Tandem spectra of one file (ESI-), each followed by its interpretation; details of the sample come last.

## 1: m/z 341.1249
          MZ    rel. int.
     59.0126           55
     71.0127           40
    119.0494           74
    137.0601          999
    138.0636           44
Ranked ion formulas (unconfirmed): C17H17N4O4- (score 0.13, explains 91%). CE 27.5.

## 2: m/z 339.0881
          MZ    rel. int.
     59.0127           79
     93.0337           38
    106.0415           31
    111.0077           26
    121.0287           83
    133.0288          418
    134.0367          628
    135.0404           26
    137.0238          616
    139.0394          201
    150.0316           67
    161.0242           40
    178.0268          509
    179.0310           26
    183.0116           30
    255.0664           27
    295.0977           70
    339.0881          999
Ion C19H15O6-, likely [M-H]- of C19H16O6; structure open. Estimated probability 0.84. CE 27.5.

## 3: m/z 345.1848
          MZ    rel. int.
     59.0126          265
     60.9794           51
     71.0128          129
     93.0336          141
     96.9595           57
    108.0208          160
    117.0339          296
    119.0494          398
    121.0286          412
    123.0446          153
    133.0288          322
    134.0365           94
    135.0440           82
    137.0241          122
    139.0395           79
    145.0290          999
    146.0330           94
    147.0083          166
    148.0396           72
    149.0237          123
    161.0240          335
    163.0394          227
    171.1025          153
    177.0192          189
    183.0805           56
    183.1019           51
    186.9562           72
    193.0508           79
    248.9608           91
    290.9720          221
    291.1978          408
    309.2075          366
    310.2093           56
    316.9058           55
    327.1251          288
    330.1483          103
Precursor loses HCl to 309.2075. Low-mass fragments fit 108.0208 C4H2N3O-. CE 27.5.

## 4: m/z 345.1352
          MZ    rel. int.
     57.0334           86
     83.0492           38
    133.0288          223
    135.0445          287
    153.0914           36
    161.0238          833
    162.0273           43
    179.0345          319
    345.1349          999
Not annotated. CE 27.5.

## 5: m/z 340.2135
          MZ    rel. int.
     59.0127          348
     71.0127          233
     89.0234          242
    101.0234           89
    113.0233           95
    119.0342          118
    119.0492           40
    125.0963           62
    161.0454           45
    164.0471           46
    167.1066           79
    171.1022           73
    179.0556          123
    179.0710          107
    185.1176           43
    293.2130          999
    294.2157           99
Ion formula probably C18H30NO5-. CE 27.5.

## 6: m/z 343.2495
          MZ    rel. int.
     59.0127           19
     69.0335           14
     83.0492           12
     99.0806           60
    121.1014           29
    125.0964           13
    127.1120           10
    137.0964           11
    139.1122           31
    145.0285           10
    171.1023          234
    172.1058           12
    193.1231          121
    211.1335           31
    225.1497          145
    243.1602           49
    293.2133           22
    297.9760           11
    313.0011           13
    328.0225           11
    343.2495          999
Ranked ion formulas (unconfirmed): C19H35O5- (score 0.93, explains 40%). If right, neutral C19H36O5, [M-H]-. CE 27.5.

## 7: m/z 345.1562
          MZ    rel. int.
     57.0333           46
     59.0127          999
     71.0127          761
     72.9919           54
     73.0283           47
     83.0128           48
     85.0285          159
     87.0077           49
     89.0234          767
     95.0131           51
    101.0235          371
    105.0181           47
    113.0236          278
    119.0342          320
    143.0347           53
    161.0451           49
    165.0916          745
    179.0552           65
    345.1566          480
Ranked ion formulas (unconfirmed): C17H21N4O4- (score 0.18, explains 89%). CE 27.5.

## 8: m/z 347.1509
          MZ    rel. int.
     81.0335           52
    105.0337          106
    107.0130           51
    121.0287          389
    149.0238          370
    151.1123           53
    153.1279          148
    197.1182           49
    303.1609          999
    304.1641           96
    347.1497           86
Ranked ion formulas (unconfirmed): C20H19N4O2- (score 0.41, explains 91%). Precursor loses CO2 to 303.1609. CE 27.5.

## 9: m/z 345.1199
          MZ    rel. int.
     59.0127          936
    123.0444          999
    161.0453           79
Ranked ion formulas (unconfirmed): C16H17N4O5- (score 0.22, explains 86%). CE 27.5.

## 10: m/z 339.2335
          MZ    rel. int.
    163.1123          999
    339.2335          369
[M-H]- of C23H32O2; probably 2,2`-Methylenebis(6-tert-butyl-p-cresol), Cc1cc(Cc2cc(C)cc(C(C)(C)C)c2O)c(O)c(C(C)(C)C)c1 or a near isomer. Likely class: Benzene and substituted derivatives. Estimated probability 0.83. CE 27.5.
Ranked candidates for C23H32O2 [M-H]-: 2,2`-Methylenebis(6-tert-butyl-p-cresol), Cc1cc(Cc2cc(C)cc(C(C)(C)C)c2O)c(O)c(C(C)(C)C)c1, p=48%; Cc1cc(O)c(C(C)(C)C)cc1Cc1cc(C(C)(C)C)c(O)cc1C, p=5%; Cc1ccc(Cc2ccc(C)c(C(C)(C)C)c2O)c(O)c1C(C)(C)C, p=4%; other, p=43%

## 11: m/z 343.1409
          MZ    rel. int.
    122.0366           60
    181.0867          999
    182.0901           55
Ranked ion formulas (unconfirmed): C17H19N4O4- (score 0.90, explains 80%). If right, neutral C17H20N4O4, [M-H]-. Low-mass fragments fit 122.0366 C5H4N3O-. CE 27.5.

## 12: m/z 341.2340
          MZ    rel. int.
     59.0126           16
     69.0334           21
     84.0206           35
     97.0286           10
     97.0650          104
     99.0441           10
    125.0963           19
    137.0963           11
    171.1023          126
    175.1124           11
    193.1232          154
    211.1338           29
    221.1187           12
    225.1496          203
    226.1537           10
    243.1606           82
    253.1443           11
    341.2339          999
A weak lead: FA 18:2;O3 methyl ester, C19H34O5, [M-H]-. Estimated probability 0.57. CE 27.5.

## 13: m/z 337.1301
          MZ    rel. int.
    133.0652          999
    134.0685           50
Ranked ion formulas (unconfirmed): C18H17N4O3- (score 0.10, explains 75%). CE 27.5.

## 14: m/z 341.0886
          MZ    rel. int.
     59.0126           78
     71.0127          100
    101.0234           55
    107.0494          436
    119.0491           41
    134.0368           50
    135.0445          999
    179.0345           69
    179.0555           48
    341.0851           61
Ranked ion formulas (unconfirmed): C16H13N4O5- (score 0.12, explains 94%). CE 27.5.

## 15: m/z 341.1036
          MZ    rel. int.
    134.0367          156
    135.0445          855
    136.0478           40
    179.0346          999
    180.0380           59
Unassigned. CE 27.5.

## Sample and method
Study organism: Michelia maudiae
Instrument: Q Exactive
Data set: Reference metabolome of Michelia maudiae, several tissues, redundant spectra removed
